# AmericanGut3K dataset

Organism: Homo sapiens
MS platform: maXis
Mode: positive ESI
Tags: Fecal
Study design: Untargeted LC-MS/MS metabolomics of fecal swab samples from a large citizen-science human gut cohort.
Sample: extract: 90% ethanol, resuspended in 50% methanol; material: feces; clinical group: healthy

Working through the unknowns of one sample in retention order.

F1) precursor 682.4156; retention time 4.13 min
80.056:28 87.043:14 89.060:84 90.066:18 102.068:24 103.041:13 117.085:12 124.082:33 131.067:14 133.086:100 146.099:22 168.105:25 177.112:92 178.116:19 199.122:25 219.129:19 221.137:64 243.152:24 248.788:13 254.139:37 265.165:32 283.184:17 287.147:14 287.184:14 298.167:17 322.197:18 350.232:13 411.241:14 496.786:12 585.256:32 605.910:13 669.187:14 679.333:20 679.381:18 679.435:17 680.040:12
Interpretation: Low-mass fragments fit 89.060 C4H9O2+, 87.043 C4H7O2+. Often a marker: 89.060 (polyethylene glycol unit); isomers are possible.

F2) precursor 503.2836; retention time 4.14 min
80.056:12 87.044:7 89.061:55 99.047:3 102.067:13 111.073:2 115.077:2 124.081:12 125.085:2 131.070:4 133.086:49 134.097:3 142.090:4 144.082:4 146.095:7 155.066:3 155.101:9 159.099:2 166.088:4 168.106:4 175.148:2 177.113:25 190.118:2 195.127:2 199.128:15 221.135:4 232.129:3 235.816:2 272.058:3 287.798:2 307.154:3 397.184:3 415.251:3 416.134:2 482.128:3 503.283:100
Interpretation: Tentative composition C23H44NaO10+. This ion alone may not settle the call.

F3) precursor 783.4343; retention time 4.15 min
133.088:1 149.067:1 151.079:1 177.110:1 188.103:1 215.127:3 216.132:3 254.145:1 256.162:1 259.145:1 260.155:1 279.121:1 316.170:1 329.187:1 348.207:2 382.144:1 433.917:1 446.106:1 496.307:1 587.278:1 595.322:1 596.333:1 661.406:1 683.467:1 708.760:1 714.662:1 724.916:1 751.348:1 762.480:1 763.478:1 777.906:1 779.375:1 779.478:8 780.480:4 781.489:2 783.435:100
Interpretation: Composition C35H68NaO17+; not identified further. This ion alone may not settle the call.

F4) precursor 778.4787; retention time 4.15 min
89.060:23[C4H9O2+] 131.080:6 133.087:11 134.093:7 175.098:7 177.114:12 185.097:4[C13H13O+] 197.119:12[C14H15N+•] 209.051:3 215.127:100[C11H19O4+] 216.130:11 241.142:7[C13H21O4+] 259.151:14 260.163:3 283.195:4 303.184:9 305.181:4 313.191:4 321.132:3 347.204:11[C17H31O7+] 360.083:4 368.136:3 391.226:5[C26H31O3+] 476.251:3 479.284:3 567.346:6 626.618:5 660.913:3 661.410:5 715.242:4 715.703:3 746.398:3 761.449:6[C35H69O17+] 762.457:4 775.436:6 778.480:96[C35H72NO17+ (precursor)]
Interpretation: Likely formula C35H68O17 ([M+NH4]+, ion C35H72NO17+). This scan alone may not settle the call. (p = 0.92).
Structure candidates for C35H68O17 [M+NH4]+, most likely first: O=C(O)CCCCCCCC(=O)OCCOCCOCCOCCOCCOCCOCCOCCOCCOCCOCCOCCOCCO (in silico) 0.19 | none of these 0.81

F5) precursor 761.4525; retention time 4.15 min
87.043:8 89.059:8[C4H9O2+] 117.091:5[C6H13O2+] 131.075:8 133.087:18 144.080:4 187.116:5 197.116:7[C11H17O3+] 213.168:5 215.126:100[C11H19O4+] 221.136:7 240.185:4 257.228:4 259.147:13[C20H19+] 269.035:4 303.181:8[C15H27O6+] 305.675:6 321.159:6 345.179:5 347.189:4 391.236:6 392.228:4 397.165:5[C23H25O6+] 459.167:6[C17H31O14+] 477.234:6 665.383:5 679.418:8 681.270:6 699.407:7 723.469:4 725.403:4 743.442:25[C35H67O16+] 744.449:9 745.464:5 759.244:4 761.454:16[C35H69O17+ (precursor)]
Interpretation: Likely formula C35H68O17 ([M+H]+, ion C35H69O17+). This scan alone may not settle the call. (p = 0.87).
Structure candidates for C35H68O17 [M+H]+, most likely first: O=C(O)CCCCCCCC(=O)OCCOCCOCCOCCOCCOCCOCCOCCOCCOCCOCCOCCOCCO (in silico) 0.15 | none of these 0.85

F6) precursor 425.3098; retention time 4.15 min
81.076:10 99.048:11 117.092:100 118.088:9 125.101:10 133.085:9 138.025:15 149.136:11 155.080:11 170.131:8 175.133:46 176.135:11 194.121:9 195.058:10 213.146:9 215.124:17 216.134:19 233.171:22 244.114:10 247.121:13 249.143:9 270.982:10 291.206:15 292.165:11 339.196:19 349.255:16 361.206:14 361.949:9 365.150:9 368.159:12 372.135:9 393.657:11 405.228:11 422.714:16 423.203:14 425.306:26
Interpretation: Tentative composition C21H45O8+.

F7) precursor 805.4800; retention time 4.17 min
89.061:15 97.100:6 131.084:4[C10H11+] 133.085:11 134.089:6 163.154:6 177.111:5 188.099:4 209.130:5 215.097:5 215.127:100[C11H19O4+] 216.128:10 241.139:7 257.144:4 259.150:8 275.204:5 292.820:6 303.184:26 391.236:18 435.189:5 435.264:10 437.268:4[C28H37O4+] 506.112:4 523.302:7 571.992:5 723.443:9 724.448:5 729.296:5 731.377:5 787.469:7[C37H71O17+] 787.535:5 788.482:5 796.544:5 797.919:5 801.448:7 805.481:34[C37H73O18+ (precursor)]
Interpretation: Tentative composition C37H73O18+. This ion alone may not settle the call. (p = 0.90)

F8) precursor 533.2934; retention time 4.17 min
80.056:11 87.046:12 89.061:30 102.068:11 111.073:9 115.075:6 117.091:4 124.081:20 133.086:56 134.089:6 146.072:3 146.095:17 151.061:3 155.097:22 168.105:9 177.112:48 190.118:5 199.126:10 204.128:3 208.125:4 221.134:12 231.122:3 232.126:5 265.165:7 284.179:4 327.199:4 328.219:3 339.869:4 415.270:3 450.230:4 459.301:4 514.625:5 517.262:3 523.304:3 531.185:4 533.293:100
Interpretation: Tentative composition C26H45O11+. This scan alone may not settle the call.

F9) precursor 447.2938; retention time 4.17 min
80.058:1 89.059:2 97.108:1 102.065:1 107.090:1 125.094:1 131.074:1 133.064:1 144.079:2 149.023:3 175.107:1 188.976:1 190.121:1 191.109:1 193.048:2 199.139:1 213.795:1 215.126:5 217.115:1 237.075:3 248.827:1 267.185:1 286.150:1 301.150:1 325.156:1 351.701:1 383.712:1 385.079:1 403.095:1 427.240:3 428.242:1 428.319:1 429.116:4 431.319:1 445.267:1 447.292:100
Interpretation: Tentative composition C21H44NaO8+. This ion alone may not settle the call.

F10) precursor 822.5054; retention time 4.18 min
87.048:10 89.059:10[C4H9O2+] 105.068:4 125.095:8[C8H13O+] 133.085:23 134.084:5 177.110:11 197.113:7 198.925:4 201.159:4 202.139:5 206.115:5 215.126:100[C11H19O4+] 216.126:10 237.129:4 239.160:4 259.150:15 260.153:4 262.182:4 283.169:6[C19H23O2+] 303.181:13[C15H27O6+] 329.195:5[C17H29O6+] 332.186:5[C19H26NO4+] 421.260:4[C24H37O6+] 480.120:4 545.222:5 639.363:8 639.441:4[C36H63O9+] 779.258:5 787.477:10 798.114:5 805.471:7 806.494:4 813.359:4 820.970:5 822.507:76[C37H76NO18+ (precursor)]
Interpretation: Likely formula C37H72O18 ([M+NH4]+, ion C37H76NO18+). This scan alone may not settle the call. (p = 0.88).
Structure candidates for C37H72O18 [M+NH4]+, most likely first: O=C(O)CCCCCCCC(=O)OCCOCCOCCOCCOCCOCCOCCOCCOCCOCCOCCOCCOCCOCCO (in silico) 0.14 | none of these 0.86

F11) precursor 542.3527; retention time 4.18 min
79.056:6 80.056:10 87.044:9[C4H7O2+] 89.061:47 102.068:22 103.041:10 113.059:5[C6H9O2+] 115.078:5 124.080:16 131.072:7 133.085:59 144.076:8 146.094:26 155.100:12 166.094:6 168.108:7 177.110:53 199.132:100[C11H19O3+] 200.137:9 210.118:11 219.118:4 221.142:14[C13H19NO2+•] 229.143:7[C12H21O4+] 232.125:5 235.788:5 240.147:4 255.141:5 274.199:5[C14H28NO4+] 287.185:5[C15H27O5+] 293.139:4[C16H21O5+] 342.192:5 355.194:7[C15H31O9+] 419.265:5 507.318:19[C25H47O10+] 508.323:7 542.353:40[C25H52NO11+ (precursor)]
Interpretation: Tentative composition C25H52NO11+. This scan alone may not settle the call. (p = 0.81)

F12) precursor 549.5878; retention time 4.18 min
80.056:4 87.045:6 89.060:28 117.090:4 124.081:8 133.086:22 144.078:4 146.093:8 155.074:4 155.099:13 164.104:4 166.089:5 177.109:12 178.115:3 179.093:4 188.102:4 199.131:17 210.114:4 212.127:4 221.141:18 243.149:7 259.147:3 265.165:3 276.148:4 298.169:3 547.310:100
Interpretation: Low-mass fragments fit 89.060 C4H9O2+, 87.045 C4H7O2+. Often a marker: 89.060 (polyethylene glycol unit); isomers are possible.

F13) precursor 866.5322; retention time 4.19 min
89.060:6[C4H9O2+] 90.067:4 125.094:4 131.080:4 133.084:13 135.121:3 159.116:5[C12H15+] 177.115:4 189.111:5[C9H17O4+] 215.128:51[C11H19O4+] 216.130:8 227.140:5 233.073:3 259.156:16[C16H21NO2+•] 303.166:9 510.306:4 598.948:4 669.939:4 680.163:4 685.751:4 708.773:4 735.072:4 735.354:3 736.695:4 742.580:3 762.447:4[C34H68NO17+] 767.467:4 794.084:5 832.480:6 833.270:4 840.010:3 849.335:4 849.488:4 862.538:3 864.491:6 866.531:100[C39H80NO19+ (precursor)]
Interpretation: Composition C39H80NO19+; not identified further. This scan alone may not settle the call. (p = 0.94)

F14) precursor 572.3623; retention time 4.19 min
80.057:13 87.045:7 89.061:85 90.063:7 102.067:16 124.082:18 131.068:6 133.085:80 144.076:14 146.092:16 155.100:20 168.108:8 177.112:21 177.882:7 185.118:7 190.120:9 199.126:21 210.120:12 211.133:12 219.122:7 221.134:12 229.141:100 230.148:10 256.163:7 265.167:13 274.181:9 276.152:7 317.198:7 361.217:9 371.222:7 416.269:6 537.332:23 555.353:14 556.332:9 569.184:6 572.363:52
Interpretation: Tentative composition C26H54NO12+. This scan alone may not settle the call.

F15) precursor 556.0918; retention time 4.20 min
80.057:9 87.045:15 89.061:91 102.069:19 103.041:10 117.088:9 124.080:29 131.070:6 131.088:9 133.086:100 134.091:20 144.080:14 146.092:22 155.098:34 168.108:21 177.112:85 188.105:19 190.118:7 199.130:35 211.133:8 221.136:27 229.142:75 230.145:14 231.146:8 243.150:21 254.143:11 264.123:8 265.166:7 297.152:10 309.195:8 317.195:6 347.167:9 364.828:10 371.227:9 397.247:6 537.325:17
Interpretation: Low-mass fragments fit 144.080 C10H10N+, 87.045 C4H7O2+.

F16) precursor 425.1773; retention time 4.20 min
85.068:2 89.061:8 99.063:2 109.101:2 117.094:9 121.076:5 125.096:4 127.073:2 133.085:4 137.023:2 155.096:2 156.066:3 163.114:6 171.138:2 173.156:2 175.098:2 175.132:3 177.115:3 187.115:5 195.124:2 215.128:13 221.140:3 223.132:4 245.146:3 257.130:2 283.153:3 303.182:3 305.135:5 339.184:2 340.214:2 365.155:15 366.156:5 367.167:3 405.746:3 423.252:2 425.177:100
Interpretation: Tentative composition C19H30NaO9+. This ion alone may not settle the call.
